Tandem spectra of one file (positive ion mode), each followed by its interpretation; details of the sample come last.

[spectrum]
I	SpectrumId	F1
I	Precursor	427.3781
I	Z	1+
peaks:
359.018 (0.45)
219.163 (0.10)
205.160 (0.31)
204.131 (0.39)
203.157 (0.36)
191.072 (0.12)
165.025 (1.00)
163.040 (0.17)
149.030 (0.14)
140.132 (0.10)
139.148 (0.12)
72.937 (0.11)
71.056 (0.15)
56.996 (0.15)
Tentative composition C26H51O4+. A better scan would help confirm this. Much of the strong signal is not assigned to this ion. Elutes at 30.1 min.

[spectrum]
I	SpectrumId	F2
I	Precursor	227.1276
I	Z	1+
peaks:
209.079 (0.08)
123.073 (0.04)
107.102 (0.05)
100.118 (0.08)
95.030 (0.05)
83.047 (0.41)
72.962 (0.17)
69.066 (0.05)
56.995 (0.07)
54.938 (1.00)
Composition C12H19O4+; not identified further. A better scan would help confirm this. Much of the strong signal is not assigned to this ion. Elutes at 30.1 min.

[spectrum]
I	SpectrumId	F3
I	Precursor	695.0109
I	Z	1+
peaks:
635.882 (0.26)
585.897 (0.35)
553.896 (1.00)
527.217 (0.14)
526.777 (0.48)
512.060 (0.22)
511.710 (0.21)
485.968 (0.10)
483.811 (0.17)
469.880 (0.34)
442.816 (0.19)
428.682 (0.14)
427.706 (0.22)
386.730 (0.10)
Reads as inorganic or metal-containing ion. Elutes at 30.1 min.

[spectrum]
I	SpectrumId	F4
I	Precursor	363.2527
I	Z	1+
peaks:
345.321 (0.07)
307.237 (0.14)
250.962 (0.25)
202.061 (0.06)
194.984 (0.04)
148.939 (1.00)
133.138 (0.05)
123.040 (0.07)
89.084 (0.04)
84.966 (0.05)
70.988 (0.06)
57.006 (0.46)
Composition C22H35O4+; not identified further. A better scan would help confirm this. Much of the strong signal is not assigned to this ion. Elutes at 30.1 min.

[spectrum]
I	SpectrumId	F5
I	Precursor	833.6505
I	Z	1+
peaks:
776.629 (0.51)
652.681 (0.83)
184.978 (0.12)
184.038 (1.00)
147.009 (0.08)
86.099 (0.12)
Likely formula C47H91N2O6P ([M+Na]+, ion C47H91N2NaO6P+). A better scan would help confirm this. Elutes at 30.1 min.
Peak formulas, by exact mass: m/z 184.038 C11H6NO2+

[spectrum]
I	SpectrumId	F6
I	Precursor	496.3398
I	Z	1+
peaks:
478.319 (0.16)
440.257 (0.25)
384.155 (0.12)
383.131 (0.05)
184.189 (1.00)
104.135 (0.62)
Tentative composition C24H51NO7P+. Much of the strong signal is not assigned to this ion. Elutes at 30.1 min.

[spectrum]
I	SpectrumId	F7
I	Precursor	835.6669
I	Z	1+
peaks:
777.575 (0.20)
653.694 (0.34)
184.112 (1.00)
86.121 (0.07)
Likely formula C47H93N2O6P ([M+Na]+, ion C47H93N2NaO6P+). A better scan would help confirm this. Elutes at 30.1 min.
Peak formulas, by exact mass: m/z 184.112 C13H14N+

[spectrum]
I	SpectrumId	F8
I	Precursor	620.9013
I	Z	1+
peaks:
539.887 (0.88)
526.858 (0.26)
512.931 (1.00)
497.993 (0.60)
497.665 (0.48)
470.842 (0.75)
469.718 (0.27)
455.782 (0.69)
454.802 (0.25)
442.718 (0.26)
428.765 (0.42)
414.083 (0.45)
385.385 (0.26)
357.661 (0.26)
Reads as inorganic or metal-containing ion. Elutes at 30.1 min.

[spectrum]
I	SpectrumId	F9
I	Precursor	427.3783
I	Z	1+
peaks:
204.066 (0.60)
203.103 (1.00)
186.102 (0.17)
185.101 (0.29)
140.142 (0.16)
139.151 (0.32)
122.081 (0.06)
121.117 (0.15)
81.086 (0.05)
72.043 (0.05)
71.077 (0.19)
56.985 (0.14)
Composition C26H51O4+; not identified further. A better scan would help confirm this. Much of the strong signal is not assigned to this ion. Elutes at 30.1 min.

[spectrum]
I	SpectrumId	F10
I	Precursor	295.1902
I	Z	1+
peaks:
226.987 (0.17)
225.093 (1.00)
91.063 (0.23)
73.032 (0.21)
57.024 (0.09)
Reads as siloxane background ion. A better scan would help confirm this. Elutes at 30.1 min.

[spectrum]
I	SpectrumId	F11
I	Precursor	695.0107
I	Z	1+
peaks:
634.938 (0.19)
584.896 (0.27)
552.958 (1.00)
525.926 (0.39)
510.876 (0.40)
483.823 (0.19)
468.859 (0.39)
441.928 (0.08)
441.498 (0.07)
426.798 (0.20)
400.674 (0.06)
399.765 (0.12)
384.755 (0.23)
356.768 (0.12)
Reads as inorganic or metal-containing ion. Elutes at 30.1 min.

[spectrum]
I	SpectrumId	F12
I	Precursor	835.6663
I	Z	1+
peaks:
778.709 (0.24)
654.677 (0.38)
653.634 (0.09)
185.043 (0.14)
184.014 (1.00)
Composition C47H93N2NaO6P+; not identified further. A better scan would help confirm this. Elutes at 30.1 min.

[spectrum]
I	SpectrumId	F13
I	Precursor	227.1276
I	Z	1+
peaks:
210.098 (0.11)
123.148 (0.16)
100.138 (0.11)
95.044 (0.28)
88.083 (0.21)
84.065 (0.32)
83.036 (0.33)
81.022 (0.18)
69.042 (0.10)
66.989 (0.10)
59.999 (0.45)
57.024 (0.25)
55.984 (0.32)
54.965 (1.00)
Composition C12H19O4+; not identified further. A better scan would help confirm this. Much of the strong signal is not assigned to this ion. Elutes at 30.1 min.

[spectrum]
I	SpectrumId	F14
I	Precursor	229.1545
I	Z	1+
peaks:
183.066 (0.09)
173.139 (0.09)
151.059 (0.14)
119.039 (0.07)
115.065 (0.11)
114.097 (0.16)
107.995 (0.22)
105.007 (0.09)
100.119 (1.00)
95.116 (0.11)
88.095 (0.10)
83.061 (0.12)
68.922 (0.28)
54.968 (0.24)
Tentative composition C11H21N2O3+. A better scan would help confirm this. Elutes at 30.1 min.

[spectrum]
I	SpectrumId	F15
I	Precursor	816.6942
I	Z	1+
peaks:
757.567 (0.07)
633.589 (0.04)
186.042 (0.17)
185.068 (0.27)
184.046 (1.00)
Tentative composition C46H95N3O6P+. Another ion of the same compound would help confirm this. Elutes at 30.1 min.

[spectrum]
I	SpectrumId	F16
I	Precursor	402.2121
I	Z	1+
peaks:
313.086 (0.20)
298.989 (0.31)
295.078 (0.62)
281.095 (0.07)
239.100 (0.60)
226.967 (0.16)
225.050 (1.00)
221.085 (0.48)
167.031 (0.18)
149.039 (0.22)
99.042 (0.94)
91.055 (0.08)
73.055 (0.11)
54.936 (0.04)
Reads as siloxane background ion. A better scan would help confirm this. Elutes at 30.1 min.

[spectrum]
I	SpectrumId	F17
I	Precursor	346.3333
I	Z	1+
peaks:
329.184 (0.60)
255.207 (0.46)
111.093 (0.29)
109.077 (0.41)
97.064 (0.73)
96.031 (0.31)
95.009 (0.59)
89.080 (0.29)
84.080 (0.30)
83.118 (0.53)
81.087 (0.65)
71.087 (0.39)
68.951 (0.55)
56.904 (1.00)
Unassigned. Elutes at 30.1 min.

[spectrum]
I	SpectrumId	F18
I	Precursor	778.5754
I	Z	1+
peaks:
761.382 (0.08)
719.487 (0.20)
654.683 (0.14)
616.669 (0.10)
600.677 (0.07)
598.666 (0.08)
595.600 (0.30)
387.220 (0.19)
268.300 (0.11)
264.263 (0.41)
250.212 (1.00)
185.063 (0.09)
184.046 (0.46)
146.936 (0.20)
Tentative composition C45H81NO7P+. A better scan would help confirm this. Much of the strong signal is not assigned to this ion. Elutes at 30.1 min.

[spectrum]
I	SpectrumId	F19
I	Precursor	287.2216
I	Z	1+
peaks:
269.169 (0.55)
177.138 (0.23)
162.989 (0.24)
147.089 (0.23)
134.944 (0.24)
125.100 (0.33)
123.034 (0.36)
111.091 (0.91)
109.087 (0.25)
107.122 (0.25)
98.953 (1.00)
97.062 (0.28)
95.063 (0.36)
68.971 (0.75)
No annotation. Elutes at 30.1 min.

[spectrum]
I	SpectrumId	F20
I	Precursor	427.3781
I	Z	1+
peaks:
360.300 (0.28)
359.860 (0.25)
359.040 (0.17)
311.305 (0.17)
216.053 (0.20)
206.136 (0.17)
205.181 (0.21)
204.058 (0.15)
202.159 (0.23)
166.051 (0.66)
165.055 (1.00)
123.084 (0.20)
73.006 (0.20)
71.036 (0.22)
Tentative composition C26H51O4+. Much of the strong signal is not assigned to this ion. Elutes at 30.1 min.

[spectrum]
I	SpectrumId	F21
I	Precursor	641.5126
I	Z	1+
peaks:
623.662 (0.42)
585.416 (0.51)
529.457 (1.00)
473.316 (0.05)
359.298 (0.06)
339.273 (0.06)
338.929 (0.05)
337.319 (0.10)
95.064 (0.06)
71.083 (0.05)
Tentative composition C39H70NaO5+. Another ion of the same compound would help confirm this. Elutes at 30.1 min.

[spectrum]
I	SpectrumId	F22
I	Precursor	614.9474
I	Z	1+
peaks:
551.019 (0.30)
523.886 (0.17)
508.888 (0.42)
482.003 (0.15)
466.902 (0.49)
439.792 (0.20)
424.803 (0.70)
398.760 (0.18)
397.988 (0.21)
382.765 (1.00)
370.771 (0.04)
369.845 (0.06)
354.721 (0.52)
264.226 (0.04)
Reads as inorganic or metal-containing ion. Elutes at 30.1 min.

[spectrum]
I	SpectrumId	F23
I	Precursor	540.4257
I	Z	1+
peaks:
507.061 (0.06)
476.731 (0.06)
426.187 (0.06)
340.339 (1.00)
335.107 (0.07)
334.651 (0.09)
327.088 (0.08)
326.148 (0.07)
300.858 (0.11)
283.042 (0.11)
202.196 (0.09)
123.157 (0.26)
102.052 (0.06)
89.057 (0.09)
Tentative composition C31H58NO6+. Elutes at 30.1 min.

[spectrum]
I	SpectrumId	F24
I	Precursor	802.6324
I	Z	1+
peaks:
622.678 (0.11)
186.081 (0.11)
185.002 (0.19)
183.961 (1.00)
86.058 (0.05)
Tentative composition C45H89NO8P+. Much of the strong signal is not assigned to this ion. Elutes at 30.1 min.

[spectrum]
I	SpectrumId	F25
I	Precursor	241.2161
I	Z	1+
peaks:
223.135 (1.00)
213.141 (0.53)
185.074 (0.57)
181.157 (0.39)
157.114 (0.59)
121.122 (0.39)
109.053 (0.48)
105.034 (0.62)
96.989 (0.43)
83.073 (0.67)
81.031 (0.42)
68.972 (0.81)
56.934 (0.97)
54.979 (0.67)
Tentative composition C15H29O2+. Much of the strong signal is not assigned to this ion. Elutes at 30.1 min.

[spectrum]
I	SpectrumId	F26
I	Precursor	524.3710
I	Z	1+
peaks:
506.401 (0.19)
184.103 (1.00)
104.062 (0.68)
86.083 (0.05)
Tentative composition C26H55NO7P+. A better scan would help confirm this. Much of the strong signal is not assigned to this ion. Elutes at 30.1 min.

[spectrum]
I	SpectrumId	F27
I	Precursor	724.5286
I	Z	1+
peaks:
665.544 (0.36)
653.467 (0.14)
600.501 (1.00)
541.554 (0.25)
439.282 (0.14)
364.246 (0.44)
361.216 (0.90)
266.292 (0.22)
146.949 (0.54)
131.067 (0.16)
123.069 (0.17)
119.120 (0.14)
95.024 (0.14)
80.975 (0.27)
A weak lead: PE 36:3, C41H76NO8P, [M+H-H2O]+. Elutes at 30.1 min.
Peak formulas, by exact mass: m/z 361.216 C25H29O2+; m/z 364.246 C21H34NO4+; m/z 439.282 C21H44O7P+; m/z 653.467 C41H66O4P+ (loss of H9NO3)

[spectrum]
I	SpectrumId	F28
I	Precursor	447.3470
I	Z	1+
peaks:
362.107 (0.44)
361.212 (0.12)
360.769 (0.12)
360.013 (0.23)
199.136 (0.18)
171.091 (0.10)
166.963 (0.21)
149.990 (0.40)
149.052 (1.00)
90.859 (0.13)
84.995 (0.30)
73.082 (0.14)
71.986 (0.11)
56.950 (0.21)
Tentative composition C28H47O4+. A better scan would help confirm this. Much of the strong signal is not assigned to this ion. Elutes at 30.1 min.

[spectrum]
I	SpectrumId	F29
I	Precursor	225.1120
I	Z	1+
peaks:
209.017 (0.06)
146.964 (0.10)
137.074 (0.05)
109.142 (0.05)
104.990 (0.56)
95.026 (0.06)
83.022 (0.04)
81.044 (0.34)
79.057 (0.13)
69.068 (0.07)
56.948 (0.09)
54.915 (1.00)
Composition C12H17O4+; not identified further. A better scan would help confirm this. Elutes at 30.1 min.

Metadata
Organism or sample type: Homo sapiens
MS platform: Orbitrap Eclipse
Study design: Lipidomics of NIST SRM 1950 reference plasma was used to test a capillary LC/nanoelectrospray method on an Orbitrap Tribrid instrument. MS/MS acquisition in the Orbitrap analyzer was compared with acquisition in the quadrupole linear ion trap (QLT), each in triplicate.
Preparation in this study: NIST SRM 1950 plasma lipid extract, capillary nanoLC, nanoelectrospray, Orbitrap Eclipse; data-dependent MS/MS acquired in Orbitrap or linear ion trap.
Sample metadata: material: plasma (NIST SRM 1950 reference material); method: MS/MS in quadrupole linear ion trap
Project: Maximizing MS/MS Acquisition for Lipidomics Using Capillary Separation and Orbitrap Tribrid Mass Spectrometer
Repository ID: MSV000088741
